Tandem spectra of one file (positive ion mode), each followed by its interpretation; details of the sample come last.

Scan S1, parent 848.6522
++++, 50-100% at m/z 184.0729 [C5H15NO4P+].
++, 4-15% at m/z 199.7922, 108.0522, 76.0267.
Interpretation: Ion C50H91NO7P+, likely [M+H]+ of C50H90NO7P; structure open.

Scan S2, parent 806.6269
++++, 50-100% at m/z 184.0726 [C5H15NO4P+].
+++, 15-50% at m/z 621.5764, 665.5472 [C37H78O7P+ (C7H11NO2 lost)].
++, 4-15% at m/z 703.1530, 771.7984, 775.9989, 636.4810, 621.6689, 546.1454, 170.9297, 452.2296, 219.7687, 80.0732, 92.1054.
Interpretation: Tentatively the lipid PS O-38:0 (C44H88NO9P, [M+H]+).

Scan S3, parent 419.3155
++++, 50-100% at m/z 149.0229, 71.0855, 85.1009.
+++, 15-50% at m/z 57.0701, 107.1255, 194.0898, 73.0106.
Interpretation: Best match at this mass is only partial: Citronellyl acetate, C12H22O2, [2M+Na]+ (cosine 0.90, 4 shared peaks). Candidate ion formulas, none certain: C26H43O4+ (70% of fragment height). The first would be C26H42O4 as [M+H]+. If C26H43O4+: main product ions: 149.0229 C8H5O3+, 85.1009 C6H13+, 71.0855 C5H11+, 57.0701 C4H9+.

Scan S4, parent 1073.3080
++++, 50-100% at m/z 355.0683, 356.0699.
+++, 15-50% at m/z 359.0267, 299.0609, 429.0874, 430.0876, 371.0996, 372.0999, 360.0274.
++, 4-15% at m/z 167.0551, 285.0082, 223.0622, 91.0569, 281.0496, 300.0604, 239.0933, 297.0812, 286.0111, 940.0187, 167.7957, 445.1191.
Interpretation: Reads as siloxane background ion.

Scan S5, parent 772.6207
++++, 50-100% at m/z 184.0729 [C5H15NO4P+].
++, 4-15% at m/z 772.6187 [precursor].
+, 0-4% at m/z 86.0961.
Interpretation: Ion C44H87NO7P+, likely [M+H]+ of C44H86NO7P; structure open. Class: Glycerophospholipids.

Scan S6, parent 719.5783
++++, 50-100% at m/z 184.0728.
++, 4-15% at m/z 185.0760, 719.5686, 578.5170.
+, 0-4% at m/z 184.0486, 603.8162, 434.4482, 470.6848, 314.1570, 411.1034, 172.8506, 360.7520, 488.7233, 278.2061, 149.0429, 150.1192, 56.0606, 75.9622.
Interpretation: Likely the lipid PC O-32:1 (C40H80NO7P, [M+H]+). The selected precursor is its M+1 isotope peak.

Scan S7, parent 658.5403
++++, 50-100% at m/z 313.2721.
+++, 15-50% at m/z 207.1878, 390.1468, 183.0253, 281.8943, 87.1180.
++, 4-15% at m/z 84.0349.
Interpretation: Best ion formula, uncertain: C41H72NO5+.

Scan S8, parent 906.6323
++++, 50-100% at m/z 262.2522 [C18H32N+], 628.6002 [C42H78NO2+], 769.0464, 726.8925.
Interpretation: Tentatively the lipid SHexCer 42:2;O3 (C48H91NO12S, [M+H]+).

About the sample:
Sample origin: Homo sapiens
Instrument: Thermo Q Exactive Orbitrap
Sample metadata: extract: butanol-methanol 1:1; genotype: empty vector control; strain: CWR22res; material: prostate cancer cells; chromatography: Reversed phase; Acquity CSH C18 (100 x 2.1mm, 1.7um); condition: CWR22res_EV
Data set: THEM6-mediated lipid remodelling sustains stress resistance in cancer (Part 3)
